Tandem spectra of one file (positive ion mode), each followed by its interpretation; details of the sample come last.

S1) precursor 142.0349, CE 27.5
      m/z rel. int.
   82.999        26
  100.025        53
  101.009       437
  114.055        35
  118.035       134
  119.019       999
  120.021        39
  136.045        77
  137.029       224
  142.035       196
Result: Likely magnesium adduct ion: MgC4H8NO3+. Confidence 0.95.

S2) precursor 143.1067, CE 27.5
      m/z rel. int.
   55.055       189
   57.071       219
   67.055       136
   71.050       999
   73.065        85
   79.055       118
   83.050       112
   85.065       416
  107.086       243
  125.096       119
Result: C8H15O2+; most likely C8H14O2 as [M+H]+. No structure assigned. Confidence 0.86.
Assigned peaks: 125.096 C8H13O+ (H2O lost) | 107.086 C8H11+ (2 H2O lost) | 85.065 C5H9O+ (C3H6O lost) | 83.050 C5H7O+ (C3H8O lost) | 79.055 C6H7+ (C2H8O2 lost) | 73.065 C4H9O+ (C4H6O lost) | 71.050 C4H7O+ (C4H8O lost) | 67.055 C5H7+ (C3H8O2 lost) | 57.071 C4H9+ (C4H6O2 lost) | 55.055 C4H7+ (C4H8O2 lost)

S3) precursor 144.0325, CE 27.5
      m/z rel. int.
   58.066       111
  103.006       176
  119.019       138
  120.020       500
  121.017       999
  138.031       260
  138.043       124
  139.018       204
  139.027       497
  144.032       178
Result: Likely calcium adduct ion: CaC4H10NO2+. Confidence 0.57.

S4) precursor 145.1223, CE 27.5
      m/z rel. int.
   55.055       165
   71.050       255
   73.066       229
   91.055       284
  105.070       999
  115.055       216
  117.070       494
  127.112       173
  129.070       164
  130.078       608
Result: C8H17O2+; most likely C8H16O2 as [M+H]+. No structure assigned. Some main peaks are unassigned, so the spectrum may be mixed.

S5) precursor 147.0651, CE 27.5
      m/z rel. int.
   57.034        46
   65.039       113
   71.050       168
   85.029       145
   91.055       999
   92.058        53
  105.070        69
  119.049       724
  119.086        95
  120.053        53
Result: Best ion formula, uncertain: C6H11O4+. The call may need more than this one scan. Some main peaks are unassigned, so the spectrum may be mixed.

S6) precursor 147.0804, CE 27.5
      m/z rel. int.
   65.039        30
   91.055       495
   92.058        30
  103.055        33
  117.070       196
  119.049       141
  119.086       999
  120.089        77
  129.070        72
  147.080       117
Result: Tentatively 2,4,6-trimethylbenzoic acid, Cc1cc(C)c(C(=O)O)c(C)c1 (C10H12O2, [M+H-H2O]+). Class: Benzene and substituted derivatives. Confidence 0.51.
Possible structures for C10H12O2 [M+H-H2O]+ (probability): 2,4,6-trimethylbenzoic acid, Cc1cc(C)c(C(=O)O)c(C)c1 (0.51) | other (0.49)
Assigned peaks: 147.080 C10H11O+ (precursor) | 129.070 C10H9+ (H2O lost) | 119.086 C9H11+ (CO lost) | 119.049 C8H7O+ (C2H4 lost) | 117.070 C9H9+ (CH2O lost) | 91.055 C7H7+ (C3H4O lost)

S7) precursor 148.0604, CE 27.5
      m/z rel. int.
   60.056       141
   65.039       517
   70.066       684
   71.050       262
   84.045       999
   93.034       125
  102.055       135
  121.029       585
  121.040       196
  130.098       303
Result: Likely glutamic acid, NC(CCC(=O)O)C(=O)O (C5H9NO4, [M+H]+). Class: Carboxylic acids and derivatives. Confidence 0.84.
Possible structures for C5H9NO4 [M+H]+ (probability): glutamic acid, NC(CCC(=O)O)C(=O)O (0.84) | other (0.16)
Assigned peaks: 102.055 C4H8NO2+ (CH2O2 lost) | 84.045 C4H6NO+ (CH2O2 + H2O lost) | 71.050 C4H7O+ (CH3NO3 lost) | 70.066 C4H8N+ (CH2O4 lost)

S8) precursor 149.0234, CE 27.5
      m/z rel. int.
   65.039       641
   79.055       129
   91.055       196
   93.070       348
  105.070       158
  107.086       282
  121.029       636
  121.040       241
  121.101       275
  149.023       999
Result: Composition C8H5O3+; not identified further.

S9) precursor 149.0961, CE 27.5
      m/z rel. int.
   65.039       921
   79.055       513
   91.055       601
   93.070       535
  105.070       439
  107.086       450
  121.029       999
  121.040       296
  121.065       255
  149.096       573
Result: Composition C10H13O+; not identified further. Confidence 1.00.
Assigned peaks: 149.096 C10H13O+ (precursor) | 121.065 C8H9O+ (C2H4 lost) | 107.086 C8H11+ (C2H2O lost) | 105.070 C8H9+ (C2H4O lost) | 93.070 C7H9+ (C3H4O lost) | 91.055 C7H7+ (C3H6O lost) | 79.055 C6H7+ (C4H6O lost) | 65.039 C5H5+ (C5H8O lost)

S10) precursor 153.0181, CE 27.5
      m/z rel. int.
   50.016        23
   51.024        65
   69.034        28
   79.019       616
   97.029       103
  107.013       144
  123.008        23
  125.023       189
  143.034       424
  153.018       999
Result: Likely Gallic acid, O=C(O)c1cc(O)c(O)c(O)c1 (C7H6O5, [M+H-H2O]+). Class: Benzene and substituted derivatives. Confidence 0.78.
Possible structures for C7H6O5 [M+H-H2O]+ (probability): Gallic acid, O=C(O)c1cc(O)c(O)c(O)c1 (0.78) | other (0.22)
Assigned peaks: 153.018 C7H5O4+ (precursor) | 125.023 C6H5O3+ (CO lost) | 97.029 C5H5O2+ (C2O2 lost) | 79.019 C5H3O+ (C2H2O3 lost) | 69.034 C4H5O+ (C3O3 lost) | 51.024 C4H3+ (C3H2O4 lost)

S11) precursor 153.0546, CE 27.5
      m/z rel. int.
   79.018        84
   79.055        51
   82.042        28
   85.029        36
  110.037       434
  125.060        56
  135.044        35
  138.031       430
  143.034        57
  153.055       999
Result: C8H9O3+; most likely C8H8O3 as [M+H]+. No structure assigned. Confidence 0.80.
Possible structures for C8H8O3 [M+H]+ (probability): 3-Methoxytropolone, COc1ccccc(O)c1=O (0.18) | other (0.82)
Assigned peaks: 153.055 C8H9O3+ (precursor) | 138.031 C7H6O3+• | 135.044 C8H7O2+ (H2O lost) | 125.060 C7H9O2+ (CO lost) | 110.037 C6H6O2+• | 85.029 C4H5O2+ (C4H4O lost) | 79.055 C6H7+ (C2H2O3 lost) | 79.018 C5H3O+ (C3H6O2 lost)

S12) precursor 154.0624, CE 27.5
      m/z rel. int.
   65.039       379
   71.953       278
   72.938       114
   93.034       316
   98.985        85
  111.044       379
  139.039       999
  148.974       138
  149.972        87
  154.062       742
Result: Fragments with one fitting formula: 139.039 C7H7O3+, 111.044 C6H7O2+, 93.034 C6H5O+. Candidate ion formulas, none certain: C4H13NO3P+ (score 0.25, explains 48%). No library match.

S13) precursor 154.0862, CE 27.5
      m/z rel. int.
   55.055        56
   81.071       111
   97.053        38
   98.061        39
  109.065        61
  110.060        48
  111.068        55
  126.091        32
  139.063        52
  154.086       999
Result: C8H12NO2+; most likely C8H11NO2 as [M+H]+. No structure assigned. Confidence 0.84.
Assigned peaks: 154.086 C8H12NO2+ (precursor) | 139.063 C7H9NO2+• | 126.091 C7H12NO+ (CO lost) | 110.060 C6H8NO+ (C2H4O lost) | 109.065 C7H9O+ (CH3NO lost) | 98.061 C5H8NO+ (C3H4O lost) | 81.071 C6H9+ (C2H3NO2 lost) | 55.055 C4H7+ (C4H5NO2 lost)

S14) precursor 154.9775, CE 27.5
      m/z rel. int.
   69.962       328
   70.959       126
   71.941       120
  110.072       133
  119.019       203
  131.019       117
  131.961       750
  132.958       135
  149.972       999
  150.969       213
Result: Reads as inorganic or metal-containing ion. Confidence 0.80.

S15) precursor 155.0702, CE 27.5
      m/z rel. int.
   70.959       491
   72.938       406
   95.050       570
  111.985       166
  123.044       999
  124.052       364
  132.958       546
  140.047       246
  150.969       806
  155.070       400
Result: C8H11O3+; most likely C8H10O3 as [M+H]+. No structure assigned.

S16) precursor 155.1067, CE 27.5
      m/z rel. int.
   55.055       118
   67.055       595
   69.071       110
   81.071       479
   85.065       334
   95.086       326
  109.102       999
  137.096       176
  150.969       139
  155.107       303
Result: C9H15O2+; most likely C9H14O2 as [M+H]+. No structure assigned. Confidence 0.80.
Assigned peaks: 155.107 C9H15O2+ (precursor) | 137.096 C9H13O+ (H2O lost) | 109.102 C8H13+ (CH2O2 lost) | 95.086 C7H11+ (C2H4O2 lost) | 85.065 C5H9O+ (C4H6O lost) | 81.071 C6H9+ (C3H6O2 lost) | 69.071 C5H9+ (C4H6O2 lost) | 67.055 C5H7+ (C4H8O2 lost) | 55.055 C4H7+ (C5H8O2 lost)

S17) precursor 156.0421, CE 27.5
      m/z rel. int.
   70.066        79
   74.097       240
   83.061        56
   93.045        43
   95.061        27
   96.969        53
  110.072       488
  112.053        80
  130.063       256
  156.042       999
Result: Losses from the precursor: CO2 to 112.053, C3H9N to 96.969. Fragments with one fitting formula: 93.045 C5H5N2+. No confident formula. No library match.

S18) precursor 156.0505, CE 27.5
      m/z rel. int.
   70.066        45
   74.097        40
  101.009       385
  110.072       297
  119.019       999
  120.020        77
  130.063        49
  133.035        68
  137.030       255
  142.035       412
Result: Likely magnesium adduct ion: MgC5H10NO3+. Confidence 0.52.

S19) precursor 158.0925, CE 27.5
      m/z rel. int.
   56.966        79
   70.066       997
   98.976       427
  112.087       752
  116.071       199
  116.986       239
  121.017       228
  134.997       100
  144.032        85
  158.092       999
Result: C6H12N3O2+; most likely C6H11N3O2 as [M+H]+. No structure assigned. Class: Carboxylic acids and derivatives. Confidence 0.88.
Possible structures for C6H11N3O2 [M+H]+ (probability): NC1=NCCCC(C(=O)O)N1 (0.18) | other (0.82)
Assigned peaks: 158.092 C6H12N3O2+ (precursor) | 116.071 C5H10NO2+ (CH2N2 lost) | 112.087 C5H10N3+ (CH2O2 lost) | 70.066 C4H8N+ (C2H4N2O2 lost)

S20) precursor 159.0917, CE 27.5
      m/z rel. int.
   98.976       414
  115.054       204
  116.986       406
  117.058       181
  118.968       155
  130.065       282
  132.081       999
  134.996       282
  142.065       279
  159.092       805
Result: Best ion formula, uncertain: C10H11N2+. Confidence 0.68.
Possible structures for C10H10N2 [M+H]+ (probability): 1,2,3,4-tetrahydropyrrolo[2,3-b]indole, c1ccc2c3c([nH]c2c1)NCC3 (0.09) | 2-(1H-indol-3-yl)ethanimine, N=CCc1c[nH]c2ccccc12 (0.05) | other (0.86)
Assigned peaks: 159.092 C10H11N2+ (precursor) | 142.065 C10H8N+ (NH3 lost) | 132.081 C9H10N+ (HCN lost) | 130.065 C9H8N+ (CH3N lost) | 117.058 C8H7N+• | 115.054 C9H7+ (CH4N2 lost)

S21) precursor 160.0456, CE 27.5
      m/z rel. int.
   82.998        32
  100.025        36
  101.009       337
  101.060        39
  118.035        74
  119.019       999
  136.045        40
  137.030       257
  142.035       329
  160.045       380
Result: Likely magnesium adduct ion: MgC4H10NO4+. Confidence 0.59.

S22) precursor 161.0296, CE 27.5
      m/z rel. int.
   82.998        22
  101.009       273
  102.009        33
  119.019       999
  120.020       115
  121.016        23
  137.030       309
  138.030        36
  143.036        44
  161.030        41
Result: Likely magnesium adduct ion: MgC4H9O5+. Confidence 0.83.

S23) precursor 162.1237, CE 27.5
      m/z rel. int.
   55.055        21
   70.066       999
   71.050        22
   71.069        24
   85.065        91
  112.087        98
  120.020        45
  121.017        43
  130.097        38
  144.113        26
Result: C6H16N3O2+; most likely C6H15N3O2 as [M+H]+. No structure assigned. Confidence 0.73.
Assigned peaks: 112.087 C5H10N3+ (CH6O2 lost) | 85.065 C5H9O+ (CH7N3O lost) | 70.066 C4H8N+ (C2H8N2O2 lost)

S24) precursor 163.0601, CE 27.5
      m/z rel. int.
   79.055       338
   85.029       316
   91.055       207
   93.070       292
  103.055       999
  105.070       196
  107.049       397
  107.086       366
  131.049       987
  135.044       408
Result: Best ion formula, uncertain: C6H11O5+. The call may need more than this one scan. Some main peaks are unassigned, so the spectrum may be mixed.

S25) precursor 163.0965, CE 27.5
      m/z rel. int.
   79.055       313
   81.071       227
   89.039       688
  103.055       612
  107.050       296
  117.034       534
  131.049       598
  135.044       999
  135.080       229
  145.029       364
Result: C7H15O4+; most likely C7H14O4 as [M+H]+. No structure assigned.

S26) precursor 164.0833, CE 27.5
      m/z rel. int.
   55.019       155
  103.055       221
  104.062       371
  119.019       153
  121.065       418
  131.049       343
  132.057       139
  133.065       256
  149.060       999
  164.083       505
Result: Losses from the precursor: CH4O to 132.057, C2H4O2 to 104.062. Fragments with one fitting formula: 121.065 C8H9O+, 103.055 C8H7+. No confident formula. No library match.

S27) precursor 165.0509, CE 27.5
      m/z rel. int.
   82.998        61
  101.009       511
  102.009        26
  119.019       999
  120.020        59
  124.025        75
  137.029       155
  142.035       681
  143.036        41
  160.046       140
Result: Likely magnesium adduct ion: MgC6H9N2O2+. Confidence 0.76.

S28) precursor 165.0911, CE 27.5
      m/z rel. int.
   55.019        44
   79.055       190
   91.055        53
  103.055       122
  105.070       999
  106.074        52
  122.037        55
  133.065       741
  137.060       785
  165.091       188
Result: Likely Isoeugenol, CC=Cc1ccc(O)c(OC)c1 or a close isomer (C10H12O2, [M+H]+). Class: Phenols. Confidence 0.75.
Possible structures (probability): Isoeugenol, CC=Cc1ccc(O)c(OC)c1 as [M+H]+ (0.35) | 4-(1-hydroxypropyl)-2-methoxyphenol, CCC(O)c1ccc(O)c(OC)c1 as [M+H-H2O]+ (0.09) | 4-[(2S)-2-hydroxypropyl]-2-methoxyphenol, COc1cc(CC(C)O)ccc1O as [M+H-H2O]+ (0.05) | 2-methoxy-5-[(E)-prop-1-enyl]phenol, CC=Cc1ccc(OC)c(O)c1 as [M+H]+ (0.03) | other (0.48)
Assigned peaks: 165.091 C10H13O2+ (precursor) | 137.060 C8H9O2+ (C2H4 lost) | 133.065 C9H9O+ (CH4O lost) | 105.070 C8H9+ (C2H4O2 lost) | 103.055 C8H7+ (C2H6O2 lost) | 91.055 C7H7+ (C3H6O2 lost) | 79.055 C6H7+ (C4H6O2 lost) | 55.019 C3H3O+ (C7H10O lost)

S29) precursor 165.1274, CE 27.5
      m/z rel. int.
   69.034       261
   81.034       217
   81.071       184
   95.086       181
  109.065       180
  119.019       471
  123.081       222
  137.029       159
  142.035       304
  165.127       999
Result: Composition C11H17O+; not identified further. Confidence 1.00.
Assigned peaks: 165.127 C11H17O+ (precursor) | 123.081 C8H11O+ (C3H6 lost) | 109.065 C7H9O+ (C4H8 lost) | 95.086 C7H11+ (C4H6O lost) | 81.071 C6H9+ (C5H8O lost) | 81.034 C5H5O+ (C6H12 lost) | 69.034 C4H5O+ (C7H12 lost)

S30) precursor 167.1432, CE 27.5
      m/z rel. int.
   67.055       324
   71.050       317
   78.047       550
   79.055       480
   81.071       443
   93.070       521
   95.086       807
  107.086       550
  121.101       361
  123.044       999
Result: C11H19O+; most likely C11H18O as [M+H]+. No structure assigned. Confidence 0.97.
Possible structures for C11H18O [M+H]+ (probability): 2-(4-methylcyclohex-3-en-1-yl)but-3-en-2-ol, C=CC(C)(O)C1CC=C(C)CC1 (0.25) | Nopol, CC1(C)C2CC=C(CCO)C1C2 (0.05) | other (0.70)
Assigned peaks: 121.101 C9H13+ (C2H6O lost) | 107.086 C8H11+ (C3H8O lost) | 95.086 C7H11+ (C4H8O lost) | 93.070 C7H9+ (C4H10O lost) | 81.071 C6H9+ (C5H10O lost) | 79.055 C6H7+ (C5H12O lost) | 78.047 C6H6+• | 71.050 C4H7O+ (C7H12 lost) | 67.055 C5H7+ (C6H12O lost)

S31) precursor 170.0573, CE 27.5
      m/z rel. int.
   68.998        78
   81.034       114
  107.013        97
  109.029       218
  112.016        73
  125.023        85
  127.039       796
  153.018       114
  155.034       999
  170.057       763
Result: Fragments with one fitting formula: 127.039 C6H7O3+, 125.023 C6H5O3+, 109.029 C6H5O2+, 81.034 C5H5O+. No confident formula. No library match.

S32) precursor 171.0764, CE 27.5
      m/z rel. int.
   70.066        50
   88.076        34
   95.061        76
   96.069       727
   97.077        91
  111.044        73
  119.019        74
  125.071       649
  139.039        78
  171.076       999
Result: Tentatively 1-methyl-5-imidazolelactic acid, Cn1cncc1CC(O)C(=O)O (C7H10N2O3, [M+H]+). Class: Azoles. Confidence 0.53.
Possible structures for C7H10N2O3 [M+H]+ (probability): 1-methyl-5-imidazolelactic acid, Cn1cncc1CC(O)C(=O)O (0.53) | 2-hydroxy-3-(1-methylimidazol-4-yl)propanoic acid, Cn1cnc(CC(O)C(=O)O)c1 (0.07) | other (0.40)
Assigned peaks: 171.076 C7H11N2O3+ (precursor) | 125.071 C6H9N2O+ (CH2O2 lost) | 111.044 C6H7O2+ (CH4N2O lost) | 97.077 C5H9N2+ (C2H2O3 lost) | 95.061 C5H7N2+ (C2H4O3 lost) | 88.076 C4H10NO+ (C3HNO2 lost) | 70.066 C4H8N+ (C3H3NO3 lost)

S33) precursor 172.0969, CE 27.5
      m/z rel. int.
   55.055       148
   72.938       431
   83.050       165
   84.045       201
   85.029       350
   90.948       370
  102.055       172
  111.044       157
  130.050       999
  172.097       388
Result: C8H14NO3+; most likely C8H13NO3 as [M+H]+. No structure assigned. Confidence 0.85.
Assigned peaks: 172.097 C8H14NO3+ (precursor) | 130.050 C5H8NO3+ (C3H6 lost) | 111.044 C6H7O2+ (C2H7NO lost) | 102.055 C4H8NO2+ (C4H6O lost) | 85.029 C4H5O2+ (C4H9NO lost) | 84.045 C4H6NO+ (C4H8O2 lost) | 83.050 C5H7O+ (C3H7NO2 lost) | 55.055 C4H7+ (C4H7NO3 lost)

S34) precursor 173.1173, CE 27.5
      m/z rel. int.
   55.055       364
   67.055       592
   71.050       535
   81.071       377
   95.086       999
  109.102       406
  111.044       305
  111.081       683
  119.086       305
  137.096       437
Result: C9H17O3+; most likely C9H16O3 as [M+H]+. No structure assigned. Confidence 0.84.
Assigned peaks: 137.096 C9H13O+ (2 H2O lost) | 119.086 C9H11+ (3 H2O lost) | 111.081 C7H11O+ (C2H6O2 lost) | 111.044 C6H7O2+ (C3H10O lost) | 109.102 C8H13+ (CH2O2 + H2O lost) | 95.086 C7H11+ (C2H6O3 lost) | 81.071 C6H9+ (C3H8O3 lost) | 71.050 C4H7O+ (C5H10O2 lost) | 67.055 C5H7+ (C4H10O3 lost) | 55.055 C4H7+ (C5H10O3 lost)

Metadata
Source given for the study: Callistemon rigidus
MS platform: Q Exactive
Data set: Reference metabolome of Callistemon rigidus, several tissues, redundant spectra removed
